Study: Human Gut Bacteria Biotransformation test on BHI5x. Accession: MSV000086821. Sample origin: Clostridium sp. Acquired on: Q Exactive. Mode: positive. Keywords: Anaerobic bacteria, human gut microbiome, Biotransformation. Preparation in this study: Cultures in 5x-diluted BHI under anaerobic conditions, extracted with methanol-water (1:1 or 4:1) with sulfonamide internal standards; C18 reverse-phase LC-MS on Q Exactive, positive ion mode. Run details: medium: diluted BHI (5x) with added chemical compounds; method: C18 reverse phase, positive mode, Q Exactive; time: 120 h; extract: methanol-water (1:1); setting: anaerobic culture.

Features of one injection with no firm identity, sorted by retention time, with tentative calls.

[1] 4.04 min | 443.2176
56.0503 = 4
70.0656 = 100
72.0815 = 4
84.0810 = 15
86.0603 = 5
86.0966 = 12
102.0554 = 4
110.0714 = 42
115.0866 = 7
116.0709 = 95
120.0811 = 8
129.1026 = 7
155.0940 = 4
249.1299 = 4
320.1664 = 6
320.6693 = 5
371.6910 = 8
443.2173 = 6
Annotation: By mass alone: 129.1026 C6H13N2O+, 120.0811 C8H10N+, 116.0709 C5H10NO2+, 115.0866 C5H11N2O+, 110.0714 C5H8N3+, 86.0966 C5H12N+, 86.0603 C4H8NO+, 84.0810 C5H10N+, 70.0656 C4H8N+. Formula: undetermined. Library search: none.

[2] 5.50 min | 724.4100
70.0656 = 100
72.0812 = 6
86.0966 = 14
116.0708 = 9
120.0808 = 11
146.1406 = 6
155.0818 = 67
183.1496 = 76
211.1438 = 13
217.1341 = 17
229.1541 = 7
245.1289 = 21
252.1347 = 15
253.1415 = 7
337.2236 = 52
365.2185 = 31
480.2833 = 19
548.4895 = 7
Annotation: By mass alone: 155.0818 C7H11N2O2+, 146.1406 C5H16N5+, 120.0808 C8H10N+, 116.0708 C5H10NO2+, 86.0966 C5H12N+, 72.0812 C4H10N+, 70.0656 C4H8N+. Formula: undetermined. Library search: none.

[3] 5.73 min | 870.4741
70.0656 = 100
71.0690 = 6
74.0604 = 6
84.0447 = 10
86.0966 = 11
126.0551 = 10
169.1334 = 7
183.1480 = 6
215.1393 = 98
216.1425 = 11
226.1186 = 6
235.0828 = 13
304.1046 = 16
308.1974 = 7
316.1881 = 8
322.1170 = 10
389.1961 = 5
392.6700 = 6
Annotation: By mass alone: 126.0551 C6H8NO2+, 86.0966 C5H12N+, 84.0447 C4H6NO+, 74.0604 C3H8NO+, 70.0656 C4H8N+. Formula: undetermined. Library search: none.

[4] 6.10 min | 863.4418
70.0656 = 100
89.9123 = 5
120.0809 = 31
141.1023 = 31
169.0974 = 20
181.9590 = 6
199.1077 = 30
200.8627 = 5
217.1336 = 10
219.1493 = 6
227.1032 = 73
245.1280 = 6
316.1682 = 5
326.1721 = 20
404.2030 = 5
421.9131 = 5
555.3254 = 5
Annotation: By mass alone: 169.0974 C8H13N2O2+, 141.1023 C7H13N2O+, 120.0809 C8H10N+, 70.0656 C4H8N+. Formula: undetermined. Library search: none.

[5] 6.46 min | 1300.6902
70.0656 = 100 (C4H8N+)
72.0812 = 20 (C4H10N+)
120.0811 = 17 (C8H10N+)
127.0871 = 12 (C6H11N2O+)
133.0614 = 10 (C4H9N2O3+)
136.0760 = 19 (C8H10NO+)
155.0818 = 74 (C7H11N2O2+)
173.1292 = 37 (C8H17N2O2+)
183.1496 = 79 (C10H19N2O+)
201.1239 = 72 (C9H17N2O3+)
217.1346 = 18 (C13H17N2O+)
230.1142 = 62 (C9H16N3O4+)
240.1704 = 13 (C12H22N3O2+)
245.1293 = 22 (C14H17N2O2+)
252.1344 = 21 (C12H18N3O3+)
300.1931 = 29
337.2249 = 59 (C17H29N4O3+)
365.2193 = 19
Annotation: Best ion formula, uncertain: C64H94N13O16+. (p = 0.59)

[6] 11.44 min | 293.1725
54.0470 = 4
85.1024 = 5
99.0441 = 13 (C5H7O2+)
117.8425 = 7
145.9300 = 5
164.8408 = 5
181.0479 = 18 (C7H10NaO4+)
293.1724 = 100 (C15H26NaO4+ (precursor))
Annotation: Best ion formula, uncertain: C15H26NaO4+. (p = 0.50)
